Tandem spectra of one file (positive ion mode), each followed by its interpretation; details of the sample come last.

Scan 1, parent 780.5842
146.981 10
184.073 100 C5H15NO4P+
389.304 19 C25H41O3+
392.288 4
599.503 5 C39H67O4+
723.490 8
-> Ion formula probably C45H83NO7P+. Retention 9.4 min.

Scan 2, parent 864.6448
184.073 100 C5H15NO4P+
186.075 4
548.398 8
602.524 5 C35H73NO4P+
603.533 19 C39H71O4+
604.541 15 C35H75NO4P+
605.556 5
606.554 4
734.511 6 C42H73NO7P+
809.537 6
861.634 6
864.651 16 precursor
-> Likely the lipid PC 42:5 (C50H90NO8P, [M+H]+). (p = 0.74). Retention 9.4 min.

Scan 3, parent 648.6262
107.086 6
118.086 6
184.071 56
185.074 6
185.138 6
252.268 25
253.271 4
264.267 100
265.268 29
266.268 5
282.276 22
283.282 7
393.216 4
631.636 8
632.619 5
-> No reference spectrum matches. No confident formula. By mass alone: 118.086 C5H12NO2+, 107.086 C8H11+. Retention 9.3 min.

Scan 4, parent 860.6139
86.099 7
98.982 7
105.070 8 C8H9+
123.092 7
146.978 9
155.006 6
184.073 100 C5H15NO4P+
211.128 5
279.115 5 C22H15+
282.005 5
363.296 6
469.286 5
530.381 5
532.370 6
602.518 6
603.550 10 C43H71O+
677.547 7
678.545 7 C44H72NO4+
792.571 7
797.476 6
799.513 12
801.521 15
802.548 5
802.626 5
803.544 6
842.588 5
856.588 6
860.615 25 precursor
-> C50H87NO8P+; most likely C50H86NO8P as [M+H]+. No structure assigned. Class: Glycerophospholipids. (p = 0.90). Retention 9.5 min.

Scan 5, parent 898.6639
109.101 6 C8H13+
111.122 6
125.000 6 C2H6O4P+
133.100 5 C10H13+
137.062 9
184.073 100 C5H15NO4P+
185.080 11 C9H13O4+
236.085 6
237.106 6
237.152 6
295.094 6 C11H20O7P+
304.120 6
386.207 6 C19H33NO5P+
625.541 6
647.300 5
665.934 6
684.865 6
697.517 5 C40H74O7P+
704.471 6
715.608 12
729.526 7
771.628 6 C52H83O4+
801.081 8
837.539 6
838.576 12
839.593 15 C51H84O7P+ loss of C3H9N
896.651 19
898.659 19 precursor
-> Ion formula probably C54H93NO7P+. (p = 0.74). Retention 9.2 min.

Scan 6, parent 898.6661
108.087 6
155.008 7
167.176 5
184.073 100 C5H15NO4P+
213.165 5
239.126 6 C13H19O4+
272.969 4
308.184 6 C17H26NO4+
341.276 7
362.266 7
445.148 5
479.388 6 C33H51O2+
495.253 5
513.310 4 C31H46O4P+
551.322 4
663.534 5 C44H71O4+
682.474 5
685.438 7
760.638 5 C47H87NO4P+
798.623 6
837.582 5
838.674 5
839.577 13
840.601 10
841.589 5
841.630 4
896.580 5
898.664 32 precursor
-> Tentatively the lipid PC 46:7 (C54H94NO8P, [M+H-H2O]+). (p = 0.65). Retention 9.3 min.

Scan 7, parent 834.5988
146.983 9
162.957 5
184.073 100 C5H15NO4P+
361.274 4 C23H37O3+
652.596 7
776.593 6 C46H83NO6P+ loss of C2H2O2
777.582 4
834.605 13 precursor
-> C48H85NO8P+; most likely C48H84NO8P as [M+H]+. No structure assigned. (p = 0.98). Retention 9.2 min.

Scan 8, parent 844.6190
184.073 100
185.077 5
785.541 9 C45H79NaO7P+ loss of C3H9N
787.561 6 C45H81NaO7P+ loss of C3H7N
844.620 11 precursor
-> Ion formula probably C48H88NNaO7P+. (p = 0.52). Retention 9.5 min.

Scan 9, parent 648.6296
86.098 7
107.087 6
184.070 14
212.201 5
231.030 5
247.068 8
248.249 6
252.267 12 C17H34N+
253.268 6
264.267 100 C18H34N+
265.269 26
279.701 8
282.281 15
285.137 5
309.124 5
332.223 4
341.161 5
364.266 5
390.369 5
437.357 4
463.363 5
602.603 4
634.481 5
646.584 5
-> Ion formula probably C42H82NO3+. Class: Sphingolipids. (p = 0.72). Retention 9.2 min.

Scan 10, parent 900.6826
123.083 5
166.064 5 C12H8N+
184.073 100 C5H15NO4P+
184.123 6
185.075 9
627.530 14 C41H71O4+
628.497 4
716.596 6
717.610 6
786.583 7
793.582 4
839.601 20
840.579 4
841.596 4
896.692 5
897.623 6
898.670 36
900.676 10
-> C54H95NO7P+; most likely C54H94NO7P as [M+H]+. No structure assigned. (p = 0.74). Retention 9.2 min.

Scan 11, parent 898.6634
101.069 7
184.074 100 C5H15NO4P+
185.075 6
266.138 5 C14H20NO4+
267.998 6
268.116 6
284.011 7
324.995 12
368.171 7
487.716 6
488.818 8
504.307 7 C25H47NO7P+
510.386 7
605.570 7
656.480 19 C40H67NO4P+
685.445 9
693.597 6
737.517 7
770.587 6
837.579 11
838.599 8
839.598 11
840.587 10 C50H83NO7P+ loss of C4H10
841.590 8
882.683 6
896.653 9
896.714 11
898.667 36 precursor
-> Tentatively the lipid PC O-46:9 (C54H92NO7P, [M+H]+). A better scan would help confirm this. (p = 0.69). Retention 9.4 min.

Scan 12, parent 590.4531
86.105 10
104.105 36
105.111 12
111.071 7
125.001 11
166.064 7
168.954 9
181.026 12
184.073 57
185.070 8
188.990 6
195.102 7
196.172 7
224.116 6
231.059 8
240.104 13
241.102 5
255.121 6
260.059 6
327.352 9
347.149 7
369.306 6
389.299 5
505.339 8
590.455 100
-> Likely the lipid LPC O-24:2 (C32H64NO6P, [M+H]+). Retention 9.5 min.

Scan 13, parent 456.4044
85.029 52 C4H5O2+
95.084 6
99.040 5
124.043 6
133.099 7
137.133 6 C10H17+
144.104 18
145.111 4
169.188 5
181.134 6
184.070 6
187.169 5 C11H23O2+
210.141 5
214.002 5
250.254 6
267.125 4
291.083 5
295.297 8
312.025 4
313.301 6
323.171 4
356.330 6 C25H42N+
357.258 10
397.328 18 C24H45O4+ loss of C3H9N
398.327 5 C23H44NO4+ loss of C4H10
436.413 5
456.405 100 precursor
-> Ion formula probably C27H54NO4+. (p = 0.87). Retention 9.4 min.

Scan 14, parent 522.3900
111.082 6
125.001 4
126.060 5
168.064 5 C8H10NO3+
179.110 5
184.076 9
236.236 4 C16H30N+
350.378 100 C24H48N+
351.379 26
352.384 4
359.324 5
368.387 41 C24H50NO+
369.384 13
433.348 5
522.388 13 precursor
-> Likely the lipid LPE O-22:1 (C27H56NO6P, [M+H]+). A better scan would help confirm this. (p = 0.74). Retention 9.3 min.

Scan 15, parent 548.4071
155.008 6
376.393 100 C26H50N+
377.396 28
394.403 29 C26H52NO+
395.407 10
474.371 8 C26H53NO4P+ loss of C3H6O2
530.396 11 C29H57NO5P+ loss of H2O
548.408 10 precursor
-> Likely the lipid LPE O-24:2 (C29H58NO6P, [M+H]+). (p = 0.81). Retention 9.4 min.

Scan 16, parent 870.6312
86.094 6
184.072 100 C5H15NO4P+
185.075 6
270.229 4
305.983 5
665.574 5
687.568 10
688.568 5
691.596 5
811.560 17 C49H80O7P+ loss of C3H9N
812.559 19 C48H79NO7P+ loss of C4H10
813.571 16
814.576 6
870.633 27 precursor
-> Tentatively the lipid PC 44:7 (C52H90NO8P, [M+H-H2O]+). A better scan would help confirm this. (p = 0.65). Retention 9.5 min.

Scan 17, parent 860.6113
86.097 7 C5H12N+
95.065 5
95.086 8
109.102 6
146.984 14 C4H4O4P+
162.949 7
184.073 100 C5H15NO4P+
185.075 18
186.080 14
249.249 5
298.284 6
517.483 7 C31H65O5+
548.441 5 C30H63NO5P+
601.519 21 C39H69O4+
603.538 35 C42H69NO+•
604.539 6
678.556 5
679.500 6
734.522 5
766.752 8
794.608 7
797.033 5
801.535 14
802.535 7 C46H77NO8P+ loss of C4H10
824.649 5
857.056 5
858.658 6
860.611 27 precursor
-> Tentatively the lipid PC 42:7 (C50H86NO8P, [M+H]+). (p = 0.58). Retention 9.4 min.

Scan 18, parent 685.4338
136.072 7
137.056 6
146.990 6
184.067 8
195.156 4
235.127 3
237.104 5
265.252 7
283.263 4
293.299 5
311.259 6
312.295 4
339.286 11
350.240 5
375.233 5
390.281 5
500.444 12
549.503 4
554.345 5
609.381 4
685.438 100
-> Ion formula probably C42H63NaO4P+. Another ion of the same compound would help confirm this. Retention 9.5 min.

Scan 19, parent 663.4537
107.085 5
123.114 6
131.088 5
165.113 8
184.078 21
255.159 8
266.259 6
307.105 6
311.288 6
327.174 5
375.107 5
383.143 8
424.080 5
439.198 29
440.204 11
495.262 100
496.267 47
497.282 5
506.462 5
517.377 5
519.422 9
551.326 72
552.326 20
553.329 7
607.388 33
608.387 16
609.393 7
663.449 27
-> Composition C42H64O4P+; not identified further. A better scan would help confirm this. Retention 9.4 min.

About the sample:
Sample origin: Homo sapiens
MS platform: maXis
Clinical group: cystic fibrosis
Extract: ethyl acetate and methanol
Method: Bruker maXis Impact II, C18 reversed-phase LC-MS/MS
Material: sputum
Project: Longitudinal CF Sputum Samples
